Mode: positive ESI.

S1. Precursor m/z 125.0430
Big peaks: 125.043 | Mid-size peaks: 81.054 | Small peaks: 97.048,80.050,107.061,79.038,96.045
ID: The ion is C6H6NO2+. The selected precursor is its M+1 isotope peak. tR 5.3 min.

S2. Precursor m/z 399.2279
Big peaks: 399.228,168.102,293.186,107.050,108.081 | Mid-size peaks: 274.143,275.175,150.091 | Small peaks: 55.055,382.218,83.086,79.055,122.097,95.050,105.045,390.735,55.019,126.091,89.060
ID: Likely formula C23H30N2O4 ([M+H]+, ion C23H31N2O4+). tR 3.4 min.
Fragment ions: m/z 399.228 precursor; m/z 293.186 C16H25N2O3+ loss of C7H6O; m/z 275.175 C16H23N2O2+ loss of C7H8O2; m/z 274.143 C16H20NO3+ loss of C7H11NO; m/z 168.102 C9H14NO2+; m/z 150.091 C9H12NO+; m/z 108.081 C7H10N+; m/z 107.050 C7H7O+; m/z 83.086 C6H11+; m/z 79.055 C6H7+; m/z 55.055 C4H7+

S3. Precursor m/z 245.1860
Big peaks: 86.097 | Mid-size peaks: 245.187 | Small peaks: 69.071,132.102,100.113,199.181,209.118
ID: [M+H]+ of C12H24N2O3; a weak lead is H-Leu-Ile-OH, CCC(C)C(NC(=O)C(N)CC(C)C)C(=O)O or something close to it. Class: Carboxylic acids and derivatives. tR 3.5 min.
Possible structures for C12H24N2O3 [M+H]+ (probability): Isoleucylisoleucine, CCC(C)C(N)C(=O)NC(C(=O)O)C(C)CC: 6%; Leucylleucine, CC(C)CC(N)C(=O)NC(CC(C)C)C(=O)O: 5%; H-Leu-Ile-OH, CCC(C)C(NC(=O)C(N)CC(C)C)C(=O)O: 5%; H-Ile-Leu-OH, CCC(C)C(N)C(=O)NC(CC(C)C)C(=O)O: 4%; not listed: 80%
Fragment ions: m/z 245.187 precursor; m/z 132.102 C6H14NO2+ loss of C6H11NO; m/z 86.097 C5H12N+ loss of C7H13NO3; m/z 69.071 C5H9+ loss of C7H16N2O3

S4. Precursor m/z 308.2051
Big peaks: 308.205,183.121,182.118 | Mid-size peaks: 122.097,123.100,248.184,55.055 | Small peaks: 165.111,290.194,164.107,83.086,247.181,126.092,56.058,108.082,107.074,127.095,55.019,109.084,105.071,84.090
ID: Losses from the precursor: C2H4O2 to 248.184. Low-mass fragments fit 122.097 C8H12N+, 83.086 C6H11+, 55.055 C4H7+. No formula scored well. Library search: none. tR 3.4 min.

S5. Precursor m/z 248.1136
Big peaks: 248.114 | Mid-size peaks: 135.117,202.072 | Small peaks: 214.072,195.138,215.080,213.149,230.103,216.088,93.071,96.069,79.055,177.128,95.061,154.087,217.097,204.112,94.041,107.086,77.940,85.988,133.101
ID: Losses from the precursor: H2O to 230.103, CH4O to 216.088, C2H6O to 202.072. Low-mass fragments fit 154.087 C8H12NO2+, 95.061 C5H7N2+, 79.055 C6H7+. Formula candidates: C11H22NOS2+ 0.09. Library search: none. tR 4.5 min.

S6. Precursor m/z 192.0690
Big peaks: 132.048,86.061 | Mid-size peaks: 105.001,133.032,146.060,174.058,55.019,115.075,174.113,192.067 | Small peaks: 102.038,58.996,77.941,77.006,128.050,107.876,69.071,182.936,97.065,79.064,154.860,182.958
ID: Likely 3-(2-acetamidoethylsulfanyl)propanoic acid, CC(=O)NCCSCCC(=O)O (C7H13NO3S, [M+H]+). Class: Carboxylic acids and derivatives. tR 5.4 min.
Possible structures for C7H13NO3S [M+H]+ (probability): 3-(2-acetamidoethylsulfanyl)propanoic acid, CC(=O)NCCSCCC(=O)O: 71%; not listed: 29%
Fragment ions: m/z 174.058 C7H12NO2S+ loss of H2O; m/z 133.032 C5H9O2S+ loss of C2H5NO; m/z 132.048 C5H10NOS+ loss of C2H4O2; m/z 115.075 C6H11O2+ loss of CH3NOS; m/z 105.001 C3H5O2S+ loss of C4H9NO; m/z 102.038 C4H8NS+ loss of C3H6O3; m/z 86.061 C4H8NO+ loss of C3H6O2S; m/z 55.019 C3H3O+ loss of C4H11NO2S

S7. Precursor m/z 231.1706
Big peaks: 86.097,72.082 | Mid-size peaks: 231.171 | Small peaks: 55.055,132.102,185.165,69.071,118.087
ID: [M+H]+ of C11H22N2O3; a weak lead is ValylIsoleucine, CCC(C)C(NC(=O)C(N)C(C)C)C(=O)O or something close to it. Class: Carboxylic acids and derivatives. tR 3.5 min.
Fragment ions: m/z 231.171 precursor; m/z 185.165 C10H21N2O+ loss of CH2O2; m/z 132.102 C6H14NO2+ loss of C5H9NO; m/z 86.097 C5H12N+ loss of C6H11NO3; m/z 72.082 C4H10N+ loss of C7H13NO3; m/z 69.071 C5H9+ loss of C6H14N2O3; m/z 55.055 C4H7+ loss of C7H16N2O3

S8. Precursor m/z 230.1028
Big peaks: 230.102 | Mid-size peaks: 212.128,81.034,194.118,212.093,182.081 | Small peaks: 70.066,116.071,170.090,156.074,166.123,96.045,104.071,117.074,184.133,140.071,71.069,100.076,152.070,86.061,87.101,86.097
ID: Ion formula probably C10H16NO5+. tR 5.2 min.
Fragment ions: m/z 230.102 precursor; m/z 212.093 C10H14NO4+ loss of H2O; m/z 182.081 C9H12NO3+ loss of CH4O2; m/z 152.070 C8H10NO2+ loss of C2H6O3; m/z 140.071 C7H10NO2+ loss of C3H6O3; m/z 116.071 C5H10NO2+ loss of C5H6O3; m/z 104.071 C4H10NO2+ loss of C6H6O3; m/z 100.076 C5H10NO+ loss of C5H6O4; m/z 96.045 C5H6NO+ loss of C5H10O4; m/z 86.097 C5H12N+ loss of C5H4O5; m/z 86.061 C4H8NO+ loss of C6H8O4; m/z 81.034 C5H5O+ loss of C5H11NO4; m/z 70.066 C4H8N+ loss of C6H8O5

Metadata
Sample origin: Homo sapiens
MS platform: Thermo Q Exactive HF hybrid Orbitrap
Sample metadata: material: feces; clinical group: peanut allergic; allergic infant: Allergic 8 yrs; chromatography: HILIC; SeQuant ZIC-pHILIC (150 x 2.1 mm,5um)
Project: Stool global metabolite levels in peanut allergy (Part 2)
